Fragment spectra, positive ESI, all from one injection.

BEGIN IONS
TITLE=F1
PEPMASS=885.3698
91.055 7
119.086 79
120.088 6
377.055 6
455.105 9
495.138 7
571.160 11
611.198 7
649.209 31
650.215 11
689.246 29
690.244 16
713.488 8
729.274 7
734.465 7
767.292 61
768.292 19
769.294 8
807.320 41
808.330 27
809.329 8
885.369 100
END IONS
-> [M+H]+ of C53H58O8P2; best candidate, uncertain: CC(C)(c1ccccc1)c1ccc(OP2(=O)OCC3(CO2)COP(=O)(Oc2ccc(C(C)(C)c4ccccc4)cc2C(C)(C)c2ccccc2)OC3)c(C(C)(C)c2ccccc2)c1. (p = 0.55). RT = 6.7 min.
Assigned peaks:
885.369 C53H59O8P2+ precursor
808.330 C47H54O8P2+•
807.320 C47H53O8P2+
768.292 C51H46O3P2+•
729.274 C41H47O8P2+
649.209 C42H35O3P2+
571.160 C36H29O3P2+
377.055 C14H19O8P2+
119.086 C9H11+
91.055 C7H7+
Structure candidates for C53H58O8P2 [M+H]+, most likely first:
55% CC(C)(c1ccccc1)c1ccc(OP2(=O)OCC3(CO2)COP(=O)(Oc2ccc(C(C)(C)c4ccccc4)cc2C(C)(C)c2ccccc2)OC3)c(C(C)(C)c2ccccc2)c1
45% something else

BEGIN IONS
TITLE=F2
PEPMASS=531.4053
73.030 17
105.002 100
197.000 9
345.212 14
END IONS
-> The ion is C30H59O5S+. A better scan would help confirm this. RT = 7.6 min

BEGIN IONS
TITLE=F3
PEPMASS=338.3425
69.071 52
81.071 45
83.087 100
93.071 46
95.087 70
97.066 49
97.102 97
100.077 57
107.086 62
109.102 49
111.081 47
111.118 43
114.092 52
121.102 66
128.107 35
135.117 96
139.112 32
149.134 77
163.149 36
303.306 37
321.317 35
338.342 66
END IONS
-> The ion is C22H44NO+. Class: Fatty Acyls. Possibly formed in the source. (p = 1.00). RT = 6.9 min.
Assigned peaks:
338.342 C22H44NO+ precursor
321.317 C22H41O+
303.306 C22H39+
163.149 C12H19+
149.134 C11H17+
139.112 C9H15O+
135.117 C10H15+
128.107 C7H14NO+
121.102 C9H13+
114.092 C6H12NO+
111.118 C8H15+
111.081 C7H11O+
109.102 C8H13+
107.086 C8H11+
100.077 C5H10NO+
97.102 C7H13+
97.066 C6H9O+
95.087 C7H11+
93.071 C7H9+
81.071 C6H9+

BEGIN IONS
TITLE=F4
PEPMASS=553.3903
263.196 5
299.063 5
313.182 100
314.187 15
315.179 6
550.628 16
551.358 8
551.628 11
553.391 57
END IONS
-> Tentative composition C30H58NaO5S+. (p = 0.71). RT = 7.6 min.
Assigned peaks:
553.391 C30H58NaO5S+ precursor
313.182 C15H30NaO3S+
Structure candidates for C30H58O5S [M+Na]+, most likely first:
37% Didodecyl 3,3'-sulphinylbispropionate, CCCCCCCCCCCCOC(=O)CC[S+]([O-])CCC(=O)OCCCCCCCCCCCC
63% something else

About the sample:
MS platform: impact HD
Study design: An Akkermansia muciniphila biosynthetic gene cluster cloned in a vector (pCap05) was expressed in E. coli BL21. Extracts of BL21 cultures carrying the vector are compared with other cultures, the native Akkermansia, and media blanks to find the cluster's products.
Medium: LB
Extract: methanol-water (4:1)
Run type: medium control
Study: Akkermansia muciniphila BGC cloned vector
Keywords: Gut microbiome, Akkermansia muciniphila
